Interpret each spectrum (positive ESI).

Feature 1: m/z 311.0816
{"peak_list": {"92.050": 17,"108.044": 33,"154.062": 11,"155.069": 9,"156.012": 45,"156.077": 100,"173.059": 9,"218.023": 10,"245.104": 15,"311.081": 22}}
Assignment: Likely Sulfadimethoxine, COc1cc(NS(=O)(=O)c2ccc(N)cc2)nc(OC)n1 (C12H14N4O4S, [M+H]+). (p = 0.79). RT = 3.9 min.
Possible structures for C12H14N4O4S [M+H]+ (probability): 0.79 Sulfadimethoxine, COc1cc(NS(=O)(=O)c2ccc(N)cc2)nc(OC)n1; 0.09 sulphamoprine, COc1cc(OC)nc(NS(=O)(=O)c2ccc(N)cc2)n1; 0.05 Sulfadoxine, COc1ncnc(NS(=O)(=O)c2ccc(N)cc2)c1OC; 0.07 something else

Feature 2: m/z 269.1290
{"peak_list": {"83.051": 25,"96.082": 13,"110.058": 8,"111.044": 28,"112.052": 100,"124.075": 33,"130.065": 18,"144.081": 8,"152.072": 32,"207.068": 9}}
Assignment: Small ions: 130.065 C9H8N+, 111.044 C6H7O2+, 96.082 C6H10N+. Possible markers: 130.065 (indole methylene). RT = 4.4 min

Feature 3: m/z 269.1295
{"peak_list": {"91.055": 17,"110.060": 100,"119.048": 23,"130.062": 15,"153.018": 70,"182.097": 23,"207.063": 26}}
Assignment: Small ions: 110.060 C6H8NO+, 91.055 C7H7+. Possible markers: 91.055 (benzyl or tropylium). RT = 4.5 min

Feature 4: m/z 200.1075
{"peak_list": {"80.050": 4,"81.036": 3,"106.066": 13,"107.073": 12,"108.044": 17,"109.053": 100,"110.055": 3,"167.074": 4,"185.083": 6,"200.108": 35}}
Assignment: [M+H]+ of C13H13NO; a weak lead is 3-(4-methylanilino)phenol, Cc1ccc(Nc2cccc(O)c2)cc1 or something close to it. (p = 0.51). RT = 5.2 min

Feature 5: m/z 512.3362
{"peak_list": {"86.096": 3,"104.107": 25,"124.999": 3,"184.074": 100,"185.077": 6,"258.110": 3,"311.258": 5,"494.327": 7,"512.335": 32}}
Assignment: Tentatively the lipid LPC 16:0;O (C24H50NO8P, [M+H]+). (p = 0.99). RT = 5.5 min

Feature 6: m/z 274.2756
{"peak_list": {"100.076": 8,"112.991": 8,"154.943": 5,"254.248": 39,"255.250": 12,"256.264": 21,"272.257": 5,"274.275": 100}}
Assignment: Neutral losses: H2O to 256.264. The ion is C16H36NO2+. RT = 5.5 min

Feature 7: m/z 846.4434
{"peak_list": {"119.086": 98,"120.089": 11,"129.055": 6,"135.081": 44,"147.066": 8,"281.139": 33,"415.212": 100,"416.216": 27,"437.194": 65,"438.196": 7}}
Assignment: Small ions: 147.066 C6H11O4+, 135.081 C9H11O+, 119.086 C9H11+. RT = 5.9 min

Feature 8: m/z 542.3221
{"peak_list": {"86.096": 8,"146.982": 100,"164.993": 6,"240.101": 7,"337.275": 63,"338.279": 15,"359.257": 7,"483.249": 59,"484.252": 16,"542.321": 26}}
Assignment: Neutral losses: C3H9N to 483.249. Likely formula C26H50NO7P ([M+Na]+, ion C26H50NNaO7P+). (p = 1.00). RT = 6.3 min

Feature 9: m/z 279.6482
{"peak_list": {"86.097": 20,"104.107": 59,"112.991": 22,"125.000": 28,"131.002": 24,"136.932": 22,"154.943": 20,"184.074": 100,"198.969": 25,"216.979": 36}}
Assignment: Not annotated. RT = 6.4 min

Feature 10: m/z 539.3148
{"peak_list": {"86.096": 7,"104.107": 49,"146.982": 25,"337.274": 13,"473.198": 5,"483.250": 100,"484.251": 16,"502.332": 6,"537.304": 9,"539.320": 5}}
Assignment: Small ions: 104.107 C5H14NO+, 86.096 C5H12N+. Possible markers: 104.107 (choline). RT = 6.4 min

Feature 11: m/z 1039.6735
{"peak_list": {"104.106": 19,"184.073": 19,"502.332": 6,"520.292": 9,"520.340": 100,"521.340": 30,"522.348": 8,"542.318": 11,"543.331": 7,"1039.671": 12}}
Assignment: Tentative composition C52H101N2O14P2+. Much of the strong signal is not assigned to this ion. RT = 6.4 min

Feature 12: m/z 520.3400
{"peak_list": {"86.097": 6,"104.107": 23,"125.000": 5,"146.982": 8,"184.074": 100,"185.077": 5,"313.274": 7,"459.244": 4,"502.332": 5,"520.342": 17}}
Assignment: Tentatively the lipid LPC 18:2 (C26H50NO7P, [M+H]+). (p = 0.54). RT = 6.5 min

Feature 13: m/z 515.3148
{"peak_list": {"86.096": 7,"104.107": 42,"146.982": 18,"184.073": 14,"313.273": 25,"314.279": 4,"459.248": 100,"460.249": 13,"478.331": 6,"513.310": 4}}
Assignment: Small ions: 104.107 C5H14NO+, 86.096 C5H12N+. Possible markers: 104.107 (choline). RT = 6.6 min

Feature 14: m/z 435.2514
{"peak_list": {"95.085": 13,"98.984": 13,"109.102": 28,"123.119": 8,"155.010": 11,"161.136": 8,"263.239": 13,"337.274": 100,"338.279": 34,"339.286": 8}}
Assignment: Neutral losses: H3PO4 to 337.274. Likely formula C21H39O7P ([M+H]+, ion C21H40O7P+). Class: Glycerophospholipids. This scan alone may not settle the call. (p = 0.80). RT = 6.8 min

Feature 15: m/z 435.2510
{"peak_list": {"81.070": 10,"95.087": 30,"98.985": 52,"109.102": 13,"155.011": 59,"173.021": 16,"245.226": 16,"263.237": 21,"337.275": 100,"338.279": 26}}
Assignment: Tentatively the lipid LPA 18:2 (C21H39O7P, [M+H]+). (p = 0.58). RT = 6.9 min

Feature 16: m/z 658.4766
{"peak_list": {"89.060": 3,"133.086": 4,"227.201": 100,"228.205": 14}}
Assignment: [M+NH4]+ of C32H64O12; probably CCCCCCCCCCCC(=O)OCCOCCOCCOCCOCCOCCOCCOCCOCCOCCO or a near isomer. (p = 0.75). RT = 7.1 min.
Possible structures for C32H64O12 [M+NH4]+ (probability): 0.75 CCCCCCCCCCCC(=O)OCCOCCOCCOCCOCCOCCOCCOCCOCCOCCO; 0.25 something else

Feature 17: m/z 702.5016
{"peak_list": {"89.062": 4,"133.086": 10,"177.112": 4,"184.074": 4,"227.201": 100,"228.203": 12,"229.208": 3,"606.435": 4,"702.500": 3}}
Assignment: [M+NH4]+ of C34H68O13; probably CCCCCCCCCCCC(=O)OCCOCCOCCOCCOCCOCCOCCOCCOCCOCCOCCO or a near isomer. (p = 0.75). RT = 7.1 min.
Possible structures for C34H68O13 [M+NH4]+ (probability): 0.75 CCCCCCCCCCCC(=O)OCCOCCOCCOCCOCCOCCOCCOCCOCCOCCOCCO; 0.25 something else

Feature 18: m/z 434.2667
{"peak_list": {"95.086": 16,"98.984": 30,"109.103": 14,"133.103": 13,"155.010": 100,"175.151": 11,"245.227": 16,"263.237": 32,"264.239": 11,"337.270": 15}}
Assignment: Not annotated. RT = 7.2 min

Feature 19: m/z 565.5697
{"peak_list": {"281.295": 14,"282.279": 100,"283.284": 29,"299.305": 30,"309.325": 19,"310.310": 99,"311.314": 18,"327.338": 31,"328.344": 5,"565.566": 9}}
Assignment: [M+H]+ of C36H72N2O2; probably N-[2-(hexadecanoylamino)ethyl]octadecanamide, CCCCCCCCCCCCCCCCCC(=O)NCCNC(=O)CCCCCCCCCCCCCCC or a near isomer. Class: Fatty Acyls. (p = 0.73). RT = 10.0 min.
Possible structures for C36H72N2O2 [M+H]+ (probability): 0.73 N-[2-(hexadecanoylamino)ethyl]octadecanamide, CCCCCCCCCCCCCCCCCC(=O)NCCNC(=O)CCCCCCCCCCCCCCC; 0.27 something else

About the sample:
Source given for the study: food metagenome
Mass spectrometer: maXis
Preparation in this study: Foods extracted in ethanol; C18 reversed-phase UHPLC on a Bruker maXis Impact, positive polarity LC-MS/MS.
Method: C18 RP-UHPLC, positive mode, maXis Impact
Material: food
Dose: 1x dilution
Extract: ethanol
Title: FOOD Project - Plate 1
